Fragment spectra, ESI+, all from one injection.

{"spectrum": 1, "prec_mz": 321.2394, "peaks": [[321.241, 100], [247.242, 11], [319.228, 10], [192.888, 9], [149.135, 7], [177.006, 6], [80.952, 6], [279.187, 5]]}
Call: Best ion formula, uncertain: C20H33O3+. This scan alone may not settle the call. Observed at 4.8 min.

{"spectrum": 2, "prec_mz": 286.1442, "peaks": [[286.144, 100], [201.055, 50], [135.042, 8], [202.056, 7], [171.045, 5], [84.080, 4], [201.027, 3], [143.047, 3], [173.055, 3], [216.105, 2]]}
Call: Composition C17H20NO3+; not identified further. Class: Benzodioxoles. This scan alone may not settle the call. Estimated probability 0.98. Observed at 3.9 min.
Peak formulas, by exact mass: m/z 84.080 C5H10N+; m/z 135.042 C8H7O2+ (loss of C9H13NO); m/z 143.047 C10H7O+ (loss of C7H13NO2); m/z 201.055 C12H9O3+ (loss of C5H11N); m/z 286.144 precursor

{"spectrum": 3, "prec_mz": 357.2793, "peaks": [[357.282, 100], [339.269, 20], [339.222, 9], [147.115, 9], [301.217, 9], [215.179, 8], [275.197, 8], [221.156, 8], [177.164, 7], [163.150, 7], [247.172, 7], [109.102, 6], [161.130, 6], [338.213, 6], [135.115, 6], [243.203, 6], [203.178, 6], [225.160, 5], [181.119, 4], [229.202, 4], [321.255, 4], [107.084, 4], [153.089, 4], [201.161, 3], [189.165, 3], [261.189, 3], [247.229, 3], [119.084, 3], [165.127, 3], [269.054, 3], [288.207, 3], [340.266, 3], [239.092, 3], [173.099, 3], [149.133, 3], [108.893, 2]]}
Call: Neutral losses: H2O to 339.269, C4H8 to 301.217. By mass alone: 149.133 C11H17+, 109.102 C8H13+. Formula: undetermined. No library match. Observed at 4.1 min.

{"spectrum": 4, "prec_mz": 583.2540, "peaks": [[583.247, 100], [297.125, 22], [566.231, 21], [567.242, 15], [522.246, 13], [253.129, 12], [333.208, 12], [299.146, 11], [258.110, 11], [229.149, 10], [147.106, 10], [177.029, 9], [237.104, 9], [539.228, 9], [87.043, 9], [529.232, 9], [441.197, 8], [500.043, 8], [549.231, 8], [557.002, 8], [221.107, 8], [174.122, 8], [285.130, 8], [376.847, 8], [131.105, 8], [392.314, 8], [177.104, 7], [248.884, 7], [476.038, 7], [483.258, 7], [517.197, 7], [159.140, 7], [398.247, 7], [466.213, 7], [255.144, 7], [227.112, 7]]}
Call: Likely formula C33H34N4O6 ([M+H]+, ion C33H35N4O6+). This scan alone may not settle the call. Estimated probability 0.70. Observed at 4.0 min.
Peak formulas, by exact mass: m/z 87.043 C4H7O2+; m/z 131.105 C7H15O2+; m/z 174.122 C7H16N3O2+; m/z 177.029 C8H5N2O3+; m/z 221.107 C15H13N2+; m/z 227.112 C9H15N4O3+; m/z 237.104 C15H13N2O+; m/z 253.129 C11H17N4O3+; m/z 255.144 C11H19N4O3+; m/z 258.110 C15H16NO3+; m/z 285.130 C14H21O6+; m/z 398.247 C28H32NO+ (loss of C5H3N3O5); m/z 466.213 C29H28N3O3+ (loss of C4H7NO3); m/z 483.258 C31H35N2O3+ (loss of C2N2O3); m/z 529.232 C31H33N2O6+ (loss of C2H2N2); m/z 539.228 C31H31N4O5+ (loss of C2H4O); m/z 566.231 C33H32N3O6+ (loss of NH3); m/z 583.247 precursor
Ranked candidates for C33H34N4O6 [M+H]+: 0.12 C=Cc1c(C=C2NC(=O)C(CCC(=O)O)=C2C)[nH]c(C=c2[nH]c(=CC3=NC(=O)C(CCC(=O)O)=C3C)c(C)c2C=C)c1C; 0.05 C=CC1=C(C)C(=O)NC1=Cc1[nH]c(C=c2[nH]c(=CC3=NC(=O)C(C)=C3C=C)c(C)c2CCC(=O)O)c(CCC(=O)O)c1C; 0.83 none of these

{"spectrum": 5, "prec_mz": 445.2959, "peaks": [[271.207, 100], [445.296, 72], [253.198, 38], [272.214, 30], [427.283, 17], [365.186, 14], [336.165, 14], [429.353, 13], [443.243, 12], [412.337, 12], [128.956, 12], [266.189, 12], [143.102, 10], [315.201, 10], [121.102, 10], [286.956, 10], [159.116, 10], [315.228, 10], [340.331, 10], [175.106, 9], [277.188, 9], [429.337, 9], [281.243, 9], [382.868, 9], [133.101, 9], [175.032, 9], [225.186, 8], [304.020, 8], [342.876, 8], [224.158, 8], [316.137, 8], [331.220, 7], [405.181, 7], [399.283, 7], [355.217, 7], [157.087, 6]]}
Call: Best ion formula, uncertain: C27H41O5+. Observed at 4.5 min.

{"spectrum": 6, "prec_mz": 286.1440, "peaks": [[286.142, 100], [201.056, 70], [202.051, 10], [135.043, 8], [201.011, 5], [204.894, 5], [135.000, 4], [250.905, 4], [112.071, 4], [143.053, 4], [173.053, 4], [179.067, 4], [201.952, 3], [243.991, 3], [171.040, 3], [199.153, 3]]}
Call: Composition C17H20NO3+; not identified further. This scan alone may not settle the call. Observed at 3.9 min.

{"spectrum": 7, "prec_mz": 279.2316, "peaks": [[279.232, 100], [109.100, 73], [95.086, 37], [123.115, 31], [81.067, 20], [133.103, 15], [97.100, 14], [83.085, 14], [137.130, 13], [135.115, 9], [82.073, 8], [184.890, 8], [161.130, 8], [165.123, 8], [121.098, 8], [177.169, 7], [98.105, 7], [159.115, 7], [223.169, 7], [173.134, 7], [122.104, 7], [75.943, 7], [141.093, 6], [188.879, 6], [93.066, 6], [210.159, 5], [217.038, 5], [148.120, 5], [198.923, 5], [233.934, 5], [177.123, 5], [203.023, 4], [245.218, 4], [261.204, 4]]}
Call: Likely formula C18H30O2 ([M+H]+, ion C18H31O2+). Estimated probability 0.78. Observed at 5.0 min.
Peak formulas, by exact mass: m/z 83.085 C6H11+ (loss of C12H20O2); m/z 95.086 C7H11+ (loss of C11H20O2); m/z 97.100 C7H13+ (loss of C11H18O2); m/z 109.100 C8H13+ (loss of C10H18O2); m/z 123.115 C9H15+ (loss of C9H16O2); m/z 135.115 C10H15+ (loss of C8H16O2); m/z 223.169 C14H23O2+ (loss of C4H8); m/z 279.232 precursor

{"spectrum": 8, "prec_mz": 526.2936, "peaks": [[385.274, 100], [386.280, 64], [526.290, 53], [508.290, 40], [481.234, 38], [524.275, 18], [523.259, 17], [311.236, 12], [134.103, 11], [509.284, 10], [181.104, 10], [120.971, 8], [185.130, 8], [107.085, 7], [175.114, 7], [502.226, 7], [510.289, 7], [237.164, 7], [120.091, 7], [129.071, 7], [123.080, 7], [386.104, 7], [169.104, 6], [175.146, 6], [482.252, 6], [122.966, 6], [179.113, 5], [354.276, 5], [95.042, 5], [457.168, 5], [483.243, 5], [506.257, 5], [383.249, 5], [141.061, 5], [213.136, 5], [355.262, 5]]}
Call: A weak lead: LPE 22:6, C27H44NO7P, [M+H]+. Estimated probability 0.61. Observed at 4.2 min.
Peak formulas, by exact mass: m/z 107.085 C8H11+; m/z 123.080 C8H11O+; m/z 129.071 C10H9+; m/z 175.146 C13H19+; m/z 185.130 C14H17+; m/z 237.164 C18H21+; m/z 385.274 C25H37O3+ (loss of C2H8NO4P); m/z 386.280 C21H41NO3P+ (loss of C6H4O4); m/z 481.234 C25H38O7P+ (loss of C2H7N); m/z 526.290 precursor

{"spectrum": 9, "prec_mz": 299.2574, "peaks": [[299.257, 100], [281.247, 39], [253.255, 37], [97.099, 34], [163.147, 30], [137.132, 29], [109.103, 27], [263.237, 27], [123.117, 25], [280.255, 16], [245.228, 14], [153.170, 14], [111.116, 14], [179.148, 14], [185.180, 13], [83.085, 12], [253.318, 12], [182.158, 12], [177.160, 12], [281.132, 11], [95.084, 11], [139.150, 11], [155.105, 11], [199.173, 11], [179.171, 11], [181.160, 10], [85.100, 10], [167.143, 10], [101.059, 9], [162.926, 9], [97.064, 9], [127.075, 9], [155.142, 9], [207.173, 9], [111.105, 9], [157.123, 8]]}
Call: Composition C18H35O3+; not identified further. Observed at 4.8 min.

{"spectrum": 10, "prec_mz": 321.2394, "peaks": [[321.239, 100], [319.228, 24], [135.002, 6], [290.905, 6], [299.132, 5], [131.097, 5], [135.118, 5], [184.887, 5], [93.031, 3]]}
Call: Best ion formula, uncertain: C20H33O3+. This scan alone may not settle the call. Observed at 4.8 min.

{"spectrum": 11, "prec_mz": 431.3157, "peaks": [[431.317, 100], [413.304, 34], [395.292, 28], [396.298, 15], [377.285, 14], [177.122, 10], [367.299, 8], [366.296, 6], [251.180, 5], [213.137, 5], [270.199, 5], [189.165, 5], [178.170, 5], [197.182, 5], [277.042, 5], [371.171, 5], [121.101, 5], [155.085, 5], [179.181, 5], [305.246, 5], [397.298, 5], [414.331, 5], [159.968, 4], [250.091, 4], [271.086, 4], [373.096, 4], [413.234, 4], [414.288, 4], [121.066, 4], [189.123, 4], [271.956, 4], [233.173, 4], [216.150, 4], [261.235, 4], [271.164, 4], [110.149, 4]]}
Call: Composition C27H43O4+; not identified further. Observed at 4.4 min.

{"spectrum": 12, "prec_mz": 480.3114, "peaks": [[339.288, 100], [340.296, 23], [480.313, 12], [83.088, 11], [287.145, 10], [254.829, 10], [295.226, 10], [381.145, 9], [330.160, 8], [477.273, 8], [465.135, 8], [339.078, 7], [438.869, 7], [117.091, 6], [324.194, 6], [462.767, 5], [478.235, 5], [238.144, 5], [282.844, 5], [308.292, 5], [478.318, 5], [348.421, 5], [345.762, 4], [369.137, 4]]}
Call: Best ion formula, uncertain: C23H47NO7P+. Estimated probability 0.76. Observed at 4.4 min.
Peak formulas, by exact mass: m/z 117.091 C6H13O2+; m/z 238.144 C13H20NO3+; m/z 295.226 C18H31O3+ (loss of C5H16NO4P); m/z 308.292 C20H38NO+ (loss of C3H9O6P); m/z 324.194 C14H31NO5P+ (loss of C9H16O2); m/z 339.288 C21H39O3+ (loss of C2H8NO4P)

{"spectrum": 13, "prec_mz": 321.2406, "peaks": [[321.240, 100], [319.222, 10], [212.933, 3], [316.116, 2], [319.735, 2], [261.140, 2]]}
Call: Best ion formula, uncertain: C20H33O3+. This scan alone may not settle the call. Observed at 4.8 min.

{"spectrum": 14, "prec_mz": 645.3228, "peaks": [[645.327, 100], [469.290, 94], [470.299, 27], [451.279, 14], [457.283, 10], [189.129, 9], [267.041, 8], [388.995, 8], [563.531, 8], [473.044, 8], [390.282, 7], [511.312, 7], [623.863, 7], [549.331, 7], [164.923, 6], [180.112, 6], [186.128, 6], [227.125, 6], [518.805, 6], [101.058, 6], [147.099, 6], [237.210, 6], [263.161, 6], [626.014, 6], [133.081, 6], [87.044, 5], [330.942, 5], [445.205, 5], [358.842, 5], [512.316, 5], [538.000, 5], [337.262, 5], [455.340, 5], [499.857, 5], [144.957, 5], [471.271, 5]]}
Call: Best ion formula, uncertain: C33H50NaO11+. Estimated probability 0.71. Observed at 3.9 min.
Peak formulas, by exact mass: m/z 87.044 C4H7O2+; m/z 101.058 C5H9O2+; m/z 455.340 C26H47O6+ (loss of C7H3NaO5); m/z 457.283 C24H41O8+ (loss of C9H9NaO3); m/z 469.290 C27H42NaO5+ (loss of C6H8O6); m/z 645.327 precursor

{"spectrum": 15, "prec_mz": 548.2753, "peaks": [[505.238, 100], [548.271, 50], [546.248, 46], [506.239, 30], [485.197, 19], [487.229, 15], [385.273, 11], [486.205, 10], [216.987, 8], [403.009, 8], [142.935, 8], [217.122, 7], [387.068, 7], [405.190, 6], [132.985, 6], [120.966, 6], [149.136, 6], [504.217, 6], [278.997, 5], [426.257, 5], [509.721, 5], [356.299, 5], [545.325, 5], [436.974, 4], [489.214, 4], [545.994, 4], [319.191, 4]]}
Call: Best ion formula, uncertain: C27H44NNaO7P+. This ion alone may not settle the call. Some main peaks are unassigned, so the spectrum may be mixed. Observed at 4.2 min.

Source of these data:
Species: Homo sapiens
Acquired on: maXis
Dataset: DrugMetabolism
